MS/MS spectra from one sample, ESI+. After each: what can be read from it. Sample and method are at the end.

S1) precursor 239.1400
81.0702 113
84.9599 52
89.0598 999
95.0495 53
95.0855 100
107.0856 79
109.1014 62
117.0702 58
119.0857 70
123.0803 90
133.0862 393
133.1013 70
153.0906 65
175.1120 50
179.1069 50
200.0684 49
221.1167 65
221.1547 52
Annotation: Formula candidates: C12H19N2O3+ (score 0.10, explains 81%). Low-mass fragments fit 133.1013 C10H13+, 133.0862 C6H13O3+, 119.0857 C9H11+, 117.0702 C9H9+, 109.1014 C8H13+, 107.0856 C8H11+, 95.0855 C7H11+, 95.0495 C6H7O+, 89.0598 C4H9O2+, 81.0702 C6H9+. Often a marker: 133.0862 (polyethylene glycol unit), 89.0598 (polyethylene glycol unit); isomers are possible. Eluted at 3.4 min.

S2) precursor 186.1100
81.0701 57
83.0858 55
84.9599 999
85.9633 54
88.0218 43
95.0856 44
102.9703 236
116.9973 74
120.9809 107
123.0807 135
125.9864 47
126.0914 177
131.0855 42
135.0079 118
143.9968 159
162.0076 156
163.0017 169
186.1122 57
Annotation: Unassigned. Eluted at 3.7 min.

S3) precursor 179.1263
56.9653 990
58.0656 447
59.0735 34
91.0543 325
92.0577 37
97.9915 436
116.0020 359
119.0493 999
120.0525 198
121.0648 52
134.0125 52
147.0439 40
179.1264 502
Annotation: Ion formula C11H16NO+; adduct and structure open. The selected precursor is its M+1 isotope peak. Eluted at 4.2 min.

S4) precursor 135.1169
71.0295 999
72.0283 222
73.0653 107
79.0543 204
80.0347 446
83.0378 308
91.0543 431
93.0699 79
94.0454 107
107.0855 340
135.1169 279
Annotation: Ion formula C10H15+; adduct and structure open. Some main peaks are unassigned, so the spectrum may be mixed. Eluted at 4.4 min.

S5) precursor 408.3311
57.0705 307 C4H9+
59.0495 36
69.0705 39
71.0859 357 C5H11+
73.0288 512 C3H5O2+
85.1013 229 C6H13+
87.0441 37
89.0598 999
95.0852 52 C7H11+
107.0703 39
123.1167 37
133.0860 392
149.0235 52
151.0968 50 C6H15O4+
177.1121 88
184.0738 37
195.1226 541 C8H19O5+
363.3114 189 C20H43O5+ (loss of CH3NO)
Annotation: [M+NH4]+ of C21H42O6; a weak lead is 2-[2-[2-(2-dodecoxyethoxy)ethoxy]ethoxy]ethyl formate, CCCCCCCCCCCCOCCOCCOCCOCCOC=O or something close to it. Eluted at 5.7 min.
Structure candidates for C21H42O6 [M+NH4]+, most likely first: 2-[2-[2-(2-dodecoxyethoxy)ethoxy]ethoxy]ethyl formate, CCCCCCCCCCCCOCCOCCOCCOCCOC=O 70%; none of these 30%

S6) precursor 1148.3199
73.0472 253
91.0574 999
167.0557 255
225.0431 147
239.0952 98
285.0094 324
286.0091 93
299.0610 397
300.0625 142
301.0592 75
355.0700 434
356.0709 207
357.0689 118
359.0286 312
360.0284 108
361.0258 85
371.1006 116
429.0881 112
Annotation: Likely siloxane background ion. Eluted at 5.9 min.

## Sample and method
Sample origin: Homo sapiens
Instrument: Q Exactive
Run type: standard
Method: C18 positive ESI, Q Exactive
Material: standard mix of compounds
Project: Amerindians UrbanizationGradient
Tags: feces, urine, skin, urban
Repository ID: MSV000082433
